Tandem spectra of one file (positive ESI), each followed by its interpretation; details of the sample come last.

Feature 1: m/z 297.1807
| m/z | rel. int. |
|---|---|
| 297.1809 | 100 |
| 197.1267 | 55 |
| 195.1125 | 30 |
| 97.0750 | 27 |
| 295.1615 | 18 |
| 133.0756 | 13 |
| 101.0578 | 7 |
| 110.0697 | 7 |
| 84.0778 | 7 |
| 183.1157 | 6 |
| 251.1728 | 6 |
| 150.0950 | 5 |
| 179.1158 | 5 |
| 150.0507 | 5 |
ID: Best ion formula, uncertain: C15H25N2O4+. Confidence 0.80. Eluted at 152 s.

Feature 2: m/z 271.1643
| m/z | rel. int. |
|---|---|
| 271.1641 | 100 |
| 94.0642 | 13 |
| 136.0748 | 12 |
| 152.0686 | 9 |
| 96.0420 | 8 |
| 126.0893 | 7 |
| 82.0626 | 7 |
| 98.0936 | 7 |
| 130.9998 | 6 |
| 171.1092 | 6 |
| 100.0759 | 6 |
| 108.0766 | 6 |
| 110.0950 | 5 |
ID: Composition C13H23N2O4+; not identified further. A better scan would help confirm this. Eluted at 142 s.

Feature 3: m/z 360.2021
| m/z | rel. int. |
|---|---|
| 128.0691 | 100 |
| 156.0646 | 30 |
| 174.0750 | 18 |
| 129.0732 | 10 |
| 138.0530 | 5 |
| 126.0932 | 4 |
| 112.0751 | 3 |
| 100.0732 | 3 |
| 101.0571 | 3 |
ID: Likely formula C17H29NO7 ([M+H]+, ion C17H30NO7+). Class: Carboxylic acids and derivatives. Confidence 0.87. Eluted at 187 s.

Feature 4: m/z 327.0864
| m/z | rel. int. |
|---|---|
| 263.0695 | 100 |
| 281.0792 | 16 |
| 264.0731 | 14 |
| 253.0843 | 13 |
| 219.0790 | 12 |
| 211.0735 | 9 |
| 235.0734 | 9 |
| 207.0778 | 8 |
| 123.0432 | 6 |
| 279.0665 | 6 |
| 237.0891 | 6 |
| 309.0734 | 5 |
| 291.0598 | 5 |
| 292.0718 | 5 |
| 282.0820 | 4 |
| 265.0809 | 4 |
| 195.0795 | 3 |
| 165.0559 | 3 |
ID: Mass differences fit CH2O2 + H2O to 263.0695. Likely formula C18H14O6 ([M+H]+, ion C18H15O6+). Confidence 0.85. Eluted at 176 s.

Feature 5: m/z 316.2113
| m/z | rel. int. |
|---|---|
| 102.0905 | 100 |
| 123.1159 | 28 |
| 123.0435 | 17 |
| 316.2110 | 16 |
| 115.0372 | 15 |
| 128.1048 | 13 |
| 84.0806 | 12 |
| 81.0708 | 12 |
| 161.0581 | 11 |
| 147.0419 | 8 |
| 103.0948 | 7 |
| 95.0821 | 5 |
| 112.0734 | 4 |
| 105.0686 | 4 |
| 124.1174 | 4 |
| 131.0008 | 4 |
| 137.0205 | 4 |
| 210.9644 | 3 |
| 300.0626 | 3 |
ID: Likely formula C16H29NO5 ([M+H]+, ion C16H30NO5+). A better scan would help confirm this. Confidence 0.84. Eluted at 153 s.
Structure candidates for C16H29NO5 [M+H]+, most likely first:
COC(=O)CCC(=O)OCCN1C(C)(C)CC(O)CC1(C)C (9%)
CC1(C)CC(OC(=O)CCCC(=O)O)CC(C)(C)N1CCO (in silico) (3%)
something else (88%)

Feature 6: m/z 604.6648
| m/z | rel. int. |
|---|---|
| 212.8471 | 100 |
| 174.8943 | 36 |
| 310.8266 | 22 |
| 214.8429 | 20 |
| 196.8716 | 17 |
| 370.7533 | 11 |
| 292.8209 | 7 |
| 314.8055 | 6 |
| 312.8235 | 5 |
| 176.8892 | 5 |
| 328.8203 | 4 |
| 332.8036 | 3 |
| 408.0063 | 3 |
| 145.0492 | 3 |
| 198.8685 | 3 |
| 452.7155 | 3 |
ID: Reads as inorganic or metal-containing ion. Confidence 0.80. Eluted at 15 s.

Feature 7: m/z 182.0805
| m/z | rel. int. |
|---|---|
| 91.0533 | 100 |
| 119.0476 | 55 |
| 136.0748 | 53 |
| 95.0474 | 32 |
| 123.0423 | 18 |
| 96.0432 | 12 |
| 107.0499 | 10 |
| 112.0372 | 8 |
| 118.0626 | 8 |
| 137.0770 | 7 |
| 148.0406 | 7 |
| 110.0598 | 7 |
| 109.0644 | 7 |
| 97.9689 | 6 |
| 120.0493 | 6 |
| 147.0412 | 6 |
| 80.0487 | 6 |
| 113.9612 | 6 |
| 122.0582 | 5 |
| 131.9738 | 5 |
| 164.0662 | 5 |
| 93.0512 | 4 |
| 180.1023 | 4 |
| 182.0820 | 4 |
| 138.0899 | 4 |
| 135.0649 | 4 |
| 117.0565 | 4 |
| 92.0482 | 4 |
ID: Mass differences fit CH2O2 to 136.0748, C2H5NO2 to 107.0499. [M+H]+ of C9H11NO3, probably Tyrosine, NC(Cc1ccc(O)cc1)C(=O)O. Class: Carboxylic acids and derivatives. Confidence 0.88. Eluted at 21 s.
Structure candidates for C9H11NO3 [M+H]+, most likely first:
Tyrosine, NC(Cc1ccc(O)cc1)C(=O)O (88%)
something else (12%)

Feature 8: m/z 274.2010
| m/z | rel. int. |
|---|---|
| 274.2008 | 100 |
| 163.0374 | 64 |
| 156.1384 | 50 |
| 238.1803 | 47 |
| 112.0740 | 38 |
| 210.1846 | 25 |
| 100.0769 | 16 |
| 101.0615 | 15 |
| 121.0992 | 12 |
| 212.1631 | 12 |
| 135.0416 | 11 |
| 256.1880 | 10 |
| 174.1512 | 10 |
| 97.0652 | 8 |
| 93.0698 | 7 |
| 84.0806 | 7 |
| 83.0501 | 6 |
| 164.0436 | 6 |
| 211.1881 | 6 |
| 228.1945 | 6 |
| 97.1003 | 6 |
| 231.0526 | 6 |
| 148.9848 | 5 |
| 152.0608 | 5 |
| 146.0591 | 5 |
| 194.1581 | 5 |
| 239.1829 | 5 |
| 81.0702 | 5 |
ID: Mass differences fit 2 H2O to 238.1803, CH2O2 + H2O to 210.1846. Likely formula C14H27NO4 ([M+H]+, ion C14H28NO4+). Class: Fatty Acyls. Confidence 0.98. Eluted at 185 s.
Structure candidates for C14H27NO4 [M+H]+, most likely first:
O=C(O)CCCCCCCCNCCCCC(=O)O (in silico) (15%)
something else (85%)

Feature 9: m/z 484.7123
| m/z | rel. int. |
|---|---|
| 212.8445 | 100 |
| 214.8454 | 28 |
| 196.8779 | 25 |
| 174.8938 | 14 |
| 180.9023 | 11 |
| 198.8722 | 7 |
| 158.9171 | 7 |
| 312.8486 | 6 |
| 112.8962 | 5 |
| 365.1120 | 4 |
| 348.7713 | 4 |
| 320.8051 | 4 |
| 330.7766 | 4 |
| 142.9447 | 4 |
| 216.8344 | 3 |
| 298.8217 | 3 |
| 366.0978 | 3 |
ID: Reads as inorganic or metal-containing ion. A better scan would help confirm this. Confidence 0.62. Eluted at 14 s.

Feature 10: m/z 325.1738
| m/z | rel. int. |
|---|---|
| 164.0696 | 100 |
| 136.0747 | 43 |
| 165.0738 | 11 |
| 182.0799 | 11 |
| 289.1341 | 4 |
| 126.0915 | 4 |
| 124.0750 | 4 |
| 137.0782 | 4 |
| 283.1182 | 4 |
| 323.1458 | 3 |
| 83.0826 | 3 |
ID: Best ion formula, uncertain: C16H25N2O5+. A better scan would help confirm this. Confidence 0.85. Eluted at 195 s.

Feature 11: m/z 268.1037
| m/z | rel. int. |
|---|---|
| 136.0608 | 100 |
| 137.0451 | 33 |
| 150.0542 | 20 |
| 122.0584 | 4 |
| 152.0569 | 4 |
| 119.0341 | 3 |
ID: Mass differences fit C5H8O4 to 136.0608. Main product ions: 150.0542 C8H8NO2+, 137.0451 C5H5N4O+. [M+H]+ of C10H13N5O4; best candidate, uncertain: Adenosine, Nc1ncnc2c1ncn2C1OC(CO)C(O)C1O. Class: Purine nucleosides. Confidence 0.65. Eluted at 22 s.
Structure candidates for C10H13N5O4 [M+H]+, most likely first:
Adenosine, Nc1ncnc2c1ncn2C1OC(CO)C(O)C1O (65%)
2'-Deoxyguanosine, N=c1nc(O)c2ncn(C3CC(O)C(CO)O3)c2[nH]1 (3%)
something else (32%)

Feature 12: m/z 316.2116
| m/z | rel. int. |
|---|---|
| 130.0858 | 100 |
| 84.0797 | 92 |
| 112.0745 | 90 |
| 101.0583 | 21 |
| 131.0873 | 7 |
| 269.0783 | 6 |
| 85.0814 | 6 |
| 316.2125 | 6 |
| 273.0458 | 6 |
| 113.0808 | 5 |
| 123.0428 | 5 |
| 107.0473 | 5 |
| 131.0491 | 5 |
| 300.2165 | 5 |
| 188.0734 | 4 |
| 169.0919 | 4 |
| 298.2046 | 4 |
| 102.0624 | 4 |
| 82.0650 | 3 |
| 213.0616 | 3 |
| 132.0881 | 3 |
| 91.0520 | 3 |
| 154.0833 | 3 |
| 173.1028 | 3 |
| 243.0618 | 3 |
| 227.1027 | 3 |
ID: Likely formula C16H29NO5 ([M+H]+, ion C16H30NO5+). Confidence 0.70. Eluted at 191 s.

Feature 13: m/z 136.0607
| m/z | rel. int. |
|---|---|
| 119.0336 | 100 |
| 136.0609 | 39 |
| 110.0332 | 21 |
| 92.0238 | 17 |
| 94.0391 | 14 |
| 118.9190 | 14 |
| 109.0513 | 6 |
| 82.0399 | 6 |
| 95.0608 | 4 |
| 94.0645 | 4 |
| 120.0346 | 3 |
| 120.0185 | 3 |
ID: Fragments: 119.0336 C4H7O4+, 109.0513 C3H9O4+. Best ion formula, uncertain: C4H10NO4+. Confidence 0.87. Eluted at 16 s.

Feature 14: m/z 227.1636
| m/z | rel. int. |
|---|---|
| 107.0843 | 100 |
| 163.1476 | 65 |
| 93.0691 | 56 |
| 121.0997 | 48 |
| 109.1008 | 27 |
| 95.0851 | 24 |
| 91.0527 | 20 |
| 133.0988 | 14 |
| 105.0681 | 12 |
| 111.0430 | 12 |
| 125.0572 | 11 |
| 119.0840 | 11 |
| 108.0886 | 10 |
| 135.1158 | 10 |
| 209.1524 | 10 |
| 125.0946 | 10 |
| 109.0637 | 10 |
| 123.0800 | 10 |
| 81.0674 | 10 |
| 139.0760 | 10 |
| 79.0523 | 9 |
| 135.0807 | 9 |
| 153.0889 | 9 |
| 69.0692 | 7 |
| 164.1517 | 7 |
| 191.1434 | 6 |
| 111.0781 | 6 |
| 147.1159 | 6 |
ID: Mass differences fit H2O to 209.1524, CH2O2 + H2O to 163.1476. Peaks explained: 163.1476 C12H19+, 121.0997 C9H13+, 107.0843 C8H11+, 93.0691 C7H9+. Likely formula C13H22O3 ([M+H]+, ion C13H23O3+). Confidence 0.77. Eluted at 196 s.

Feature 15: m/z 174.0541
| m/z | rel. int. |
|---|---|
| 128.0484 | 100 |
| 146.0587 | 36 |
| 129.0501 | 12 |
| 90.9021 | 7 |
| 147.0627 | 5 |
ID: Mass differences fit CO to 146.0587, CH2O2 to 128.0484. [M+H]+ of C10H7NO2; best candidate, uncertain: 2-quinolinecarboxylic acid, O=C(O)c1ccc2ccccc2n1. Confidence 0.64. Eluted at 83 s.
Structure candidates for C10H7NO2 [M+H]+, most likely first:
2-quinolinecarboxylic acid, O=C(O)c1ccc2ccccc2n1 (64%)
something else (36%)

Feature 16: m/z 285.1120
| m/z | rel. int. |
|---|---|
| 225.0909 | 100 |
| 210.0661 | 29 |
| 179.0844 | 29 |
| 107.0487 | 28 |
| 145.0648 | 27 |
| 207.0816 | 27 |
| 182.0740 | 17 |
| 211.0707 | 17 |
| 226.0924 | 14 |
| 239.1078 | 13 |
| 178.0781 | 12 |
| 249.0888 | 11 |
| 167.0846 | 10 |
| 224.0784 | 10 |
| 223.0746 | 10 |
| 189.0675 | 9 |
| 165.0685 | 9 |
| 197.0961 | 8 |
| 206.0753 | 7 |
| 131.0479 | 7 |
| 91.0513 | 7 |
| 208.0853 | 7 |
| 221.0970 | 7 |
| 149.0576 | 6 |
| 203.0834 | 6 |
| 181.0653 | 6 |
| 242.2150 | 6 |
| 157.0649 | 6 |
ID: Mass differences fit CH2O2 to 239.1078, C2H4O2 to 225.0909. Peaks explained: 225.0909 C15H13O2+, 179.0844 C14H11+. Likely formula C17H16O4 ([M+H]+, ion C17H17O4+). Confidence 0.74. Eluted at 201 s.

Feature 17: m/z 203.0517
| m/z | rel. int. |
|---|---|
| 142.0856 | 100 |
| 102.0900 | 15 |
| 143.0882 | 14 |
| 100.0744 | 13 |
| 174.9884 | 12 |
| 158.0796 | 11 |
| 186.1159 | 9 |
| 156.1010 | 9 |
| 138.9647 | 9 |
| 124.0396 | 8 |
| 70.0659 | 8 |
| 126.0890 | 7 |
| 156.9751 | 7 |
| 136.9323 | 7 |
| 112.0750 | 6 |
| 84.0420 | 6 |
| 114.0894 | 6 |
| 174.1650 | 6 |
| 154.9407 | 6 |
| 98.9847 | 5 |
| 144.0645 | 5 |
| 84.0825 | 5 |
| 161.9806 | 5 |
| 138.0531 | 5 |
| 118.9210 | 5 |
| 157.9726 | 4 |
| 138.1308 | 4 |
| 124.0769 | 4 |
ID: Reads as inorganic or metal-containing ion. A better scan would help confirm this. Confidence 0.77. Eluted at 18 s.

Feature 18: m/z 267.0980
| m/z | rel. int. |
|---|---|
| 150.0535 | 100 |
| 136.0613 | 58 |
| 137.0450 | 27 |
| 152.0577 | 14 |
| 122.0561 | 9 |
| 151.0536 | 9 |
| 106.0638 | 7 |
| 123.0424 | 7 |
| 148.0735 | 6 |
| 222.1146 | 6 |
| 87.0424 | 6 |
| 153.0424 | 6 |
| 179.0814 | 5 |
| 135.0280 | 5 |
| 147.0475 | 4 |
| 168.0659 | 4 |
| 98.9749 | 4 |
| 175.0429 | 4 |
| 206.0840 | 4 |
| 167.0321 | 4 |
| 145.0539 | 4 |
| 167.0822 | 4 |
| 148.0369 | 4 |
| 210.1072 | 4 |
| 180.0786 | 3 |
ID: Best ion formula, uncertain: C12H15N2O5+. A better scan would help confirm this. Confidence 0.57. Eluted at 26 s.

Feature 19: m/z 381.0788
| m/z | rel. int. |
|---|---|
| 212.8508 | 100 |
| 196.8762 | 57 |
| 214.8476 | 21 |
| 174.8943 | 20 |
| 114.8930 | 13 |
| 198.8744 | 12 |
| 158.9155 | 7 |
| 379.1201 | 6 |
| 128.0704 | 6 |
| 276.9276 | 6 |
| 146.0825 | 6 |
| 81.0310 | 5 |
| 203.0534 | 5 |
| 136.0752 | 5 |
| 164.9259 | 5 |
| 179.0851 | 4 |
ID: Reads as inorganic or metal-containing ion. Confidence 0.80. Eluted at 14 s.

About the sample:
Sample origin: Ceratotherium simum simum
MS platform: maXis
Preparation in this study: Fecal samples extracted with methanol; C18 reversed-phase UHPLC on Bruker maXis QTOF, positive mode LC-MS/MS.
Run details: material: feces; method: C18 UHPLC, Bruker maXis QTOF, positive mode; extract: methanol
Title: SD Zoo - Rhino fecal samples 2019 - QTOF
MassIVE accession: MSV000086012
